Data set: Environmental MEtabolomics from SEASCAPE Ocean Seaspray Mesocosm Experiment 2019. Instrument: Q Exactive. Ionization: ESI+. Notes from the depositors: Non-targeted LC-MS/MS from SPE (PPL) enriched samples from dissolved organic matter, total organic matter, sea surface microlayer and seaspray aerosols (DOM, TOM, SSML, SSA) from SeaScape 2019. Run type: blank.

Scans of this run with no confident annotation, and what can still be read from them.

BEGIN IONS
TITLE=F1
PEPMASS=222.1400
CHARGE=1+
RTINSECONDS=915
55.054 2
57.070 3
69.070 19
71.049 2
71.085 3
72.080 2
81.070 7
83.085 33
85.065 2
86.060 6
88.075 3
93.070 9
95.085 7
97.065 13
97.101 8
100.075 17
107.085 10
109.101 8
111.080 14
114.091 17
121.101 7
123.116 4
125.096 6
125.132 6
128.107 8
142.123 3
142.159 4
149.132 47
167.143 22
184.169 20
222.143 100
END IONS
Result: Fragments with one fitting formula: 142.159 C9H20N+.

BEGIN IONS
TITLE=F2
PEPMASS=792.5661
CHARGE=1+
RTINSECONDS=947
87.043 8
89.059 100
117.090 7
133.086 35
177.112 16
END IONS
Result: Fragments with one fitting formula: 133.086 C6H13O3+, 117.090 C6H13O2+, 89.059 C4H9O2+, 87.043 C4H7O2+. Often a marker: 133.086 (polyethylene glycol unit), 89.059 (polyethylene glycol unit); isomers are possible.

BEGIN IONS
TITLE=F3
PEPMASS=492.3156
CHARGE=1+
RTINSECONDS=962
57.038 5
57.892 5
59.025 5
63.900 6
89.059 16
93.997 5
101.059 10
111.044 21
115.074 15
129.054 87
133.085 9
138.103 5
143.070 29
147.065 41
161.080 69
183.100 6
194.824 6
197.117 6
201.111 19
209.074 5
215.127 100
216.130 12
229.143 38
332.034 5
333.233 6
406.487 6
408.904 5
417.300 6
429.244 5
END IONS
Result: Peaks explained: 215.127 C11H19O4+, 161.080 C7H13O4+, 147.065 C6H11O4+, 129.054 C6H9O3+. Best ion formula, uncertain: C24H46NO9+. (p = 0.57)

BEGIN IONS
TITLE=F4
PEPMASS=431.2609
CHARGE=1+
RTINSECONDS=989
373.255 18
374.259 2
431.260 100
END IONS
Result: C20H40NaO8+; most likely C20H40O8 as [M+Na]+. No structure assigned. (p = 0.94).
Structure candidates for C20H40O8 [M+Na]+, most likely first: CCCCCCCCOCCOCCOCCOCCOCCOCC(=O)O, p=46%; not listed, p=54%

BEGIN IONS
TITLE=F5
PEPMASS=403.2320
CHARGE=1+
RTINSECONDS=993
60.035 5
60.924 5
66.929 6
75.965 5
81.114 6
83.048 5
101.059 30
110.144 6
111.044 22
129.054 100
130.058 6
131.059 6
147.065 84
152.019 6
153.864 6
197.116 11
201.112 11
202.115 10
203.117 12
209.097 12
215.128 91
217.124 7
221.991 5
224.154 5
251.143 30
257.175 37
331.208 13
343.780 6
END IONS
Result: Losses from the precursor: C6H10O4 to 257.175. Main product ions: 215.128 C11H19O4+, 147.065 C6H11O4+, 129.054 C6H9O3+. C20H35O8+; most likely C20H34O8 as [M+H]+. No structure assigned. (p = 0.83)

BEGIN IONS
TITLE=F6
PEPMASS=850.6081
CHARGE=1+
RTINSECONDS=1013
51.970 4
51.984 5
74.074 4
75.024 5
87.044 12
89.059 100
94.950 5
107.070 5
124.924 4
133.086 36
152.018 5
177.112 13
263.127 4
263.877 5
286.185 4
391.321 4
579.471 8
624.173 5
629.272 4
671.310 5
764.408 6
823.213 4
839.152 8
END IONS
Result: Fragments with one fitting formula: 133.086 C6H13O3+, 89.059 C4H9O2+, 87.044 C4H7O2+. Often a marker: 133.086 (polyethylene glycol unit), 89.059 (polyethylene glycol unit); isomers are possible.

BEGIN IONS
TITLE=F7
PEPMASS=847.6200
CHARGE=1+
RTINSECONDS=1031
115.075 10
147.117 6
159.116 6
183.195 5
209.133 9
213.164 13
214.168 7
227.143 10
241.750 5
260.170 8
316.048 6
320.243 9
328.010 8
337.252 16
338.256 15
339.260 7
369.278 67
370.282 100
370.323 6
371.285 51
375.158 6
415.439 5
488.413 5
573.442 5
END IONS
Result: Fragments with one fitting formula: 159.116 C12H15+, 147.117 C11H15+, 115.075 C6H11O2+.

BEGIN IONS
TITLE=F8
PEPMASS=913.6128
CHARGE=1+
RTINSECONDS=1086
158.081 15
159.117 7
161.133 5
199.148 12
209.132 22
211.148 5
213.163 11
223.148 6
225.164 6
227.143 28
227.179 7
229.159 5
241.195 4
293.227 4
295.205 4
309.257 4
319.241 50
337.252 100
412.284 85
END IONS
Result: Fragments: 412.284 C26H38NO3+, 337.252 C24H33O+, 319.241 C24H31+, 227.143 C16H19O+, 209.132 C16H17+, 158.081 C7H12NO3+. [M+H]+ of C52H84N2O11; best candidate, uncertain: CC(CCC(=O)NCC(=O)OC1CCC2(C)C(C1)CC(O)C1C2CC(O)C2(C)C(C(C)CCC(=O)NCC(=O)O)CCC12)C1CCC2C3C(O)CC4CC(O)CCC4(C)C3CC(O)C12C. (p = 0.60).
Structure candidates for C52H84N2O11 [M+H]+, most likely first: CC(CCC(=O)NCC(=O)OC1CCC2(C)C(C1)CC(O)C1C2CC(O)C2(C)C(C(C)CCC(=O)NCC(=O)O)CCC12)C1CCC2C3C(O)CC4CC(O)CCC4(C)C3CC(O)C12C, p=60%; not listed, p=40%

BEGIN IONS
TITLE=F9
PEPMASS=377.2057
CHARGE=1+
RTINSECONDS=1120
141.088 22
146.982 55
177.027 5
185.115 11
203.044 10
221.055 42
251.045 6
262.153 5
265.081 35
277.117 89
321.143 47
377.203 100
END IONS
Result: Losses from the precursor: C4H8 to 321.143. Ranked ion formulas (unconfirmed): C16H35NaO6P+ 0.24.

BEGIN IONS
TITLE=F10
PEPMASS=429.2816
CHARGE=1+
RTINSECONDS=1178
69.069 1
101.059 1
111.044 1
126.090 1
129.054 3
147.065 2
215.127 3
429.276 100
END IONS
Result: Fragments with one fitting formula: 147.065 C6H11O4+, 129.054 C6H9O3+, 111.044 C6H7O2+, 69.069 C5H9+.

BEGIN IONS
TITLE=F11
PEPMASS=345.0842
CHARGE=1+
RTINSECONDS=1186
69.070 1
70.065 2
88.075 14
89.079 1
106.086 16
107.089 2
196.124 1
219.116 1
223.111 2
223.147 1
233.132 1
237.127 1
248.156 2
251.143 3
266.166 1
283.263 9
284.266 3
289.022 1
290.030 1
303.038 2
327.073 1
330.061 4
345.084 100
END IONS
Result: Losses from the precursor: C3H6 to 303.038. Fragments with one fitting formula: 106.086 C4H12NO2+, 88.075 C4H10NO+, 70.065 C4H8N+.

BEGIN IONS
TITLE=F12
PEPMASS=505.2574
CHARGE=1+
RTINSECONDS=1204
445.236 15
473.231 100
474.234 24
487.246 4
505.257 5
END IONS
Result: Losses from the precursor: CH4O to 473.231, C2H4O2 to 445.236. Peaks explained: 487.246 C31H35O5+, 473.231 C30H33O5+, 445.236 C29H33O4+. Best ion formula, uncertain: C31H37O6+. (p = 0.68)

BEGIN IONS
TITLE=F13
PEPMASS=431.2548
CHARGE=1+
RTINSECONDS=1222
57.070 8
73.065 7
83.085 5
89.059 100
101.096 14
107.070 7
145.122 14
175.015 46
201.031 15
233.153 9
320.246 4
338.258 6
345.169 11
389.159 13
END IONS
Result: Ranked ion formulas (unconfirmed): C22H40O6P+ 0.65; C27H36NaO3+ 0.08. Top candidate: [M+H]+ of C22H39O6P. Under C22H40O6P+: assigned ions: 201.031 C8H10O4P+, 175.015 C6H8O4P+.

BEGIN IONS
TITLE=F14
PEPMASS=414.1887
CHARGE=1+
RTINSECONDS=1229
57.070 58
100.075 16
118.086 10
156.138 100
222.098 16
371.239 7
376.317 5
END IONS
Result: Fragments with one fitting formula: 156.138 C9H18NO+, 118.086 C5H12NO2+, 100.075 C5H10NO+, 57.070 C4H9+.

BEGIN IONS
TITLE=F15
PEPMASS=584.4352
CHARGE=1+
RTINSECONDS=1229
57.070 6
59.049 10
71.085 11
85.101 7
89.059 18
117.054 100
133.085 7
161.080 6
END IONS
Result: Peaks explained: 117.054 C5H9O3+, 89.059 C4H9O2+. [M+NH4]+ of C29H58O10; a weak lead is CCCCCCCCCCCCOCCOCCOCCOCCOCCOCCOCCOCC(=O)OC or something close to it. Likely class: Carboxylic acids and derivatives. (p = 0.60).
Structure candidates for C29H58O10 [M+NH4]+, most likely first: CCCCCCCCCCCCOCCOCCOCCOCCOCCOCCOCCOCC(=O)OC, p=60%; not listed, p=40%
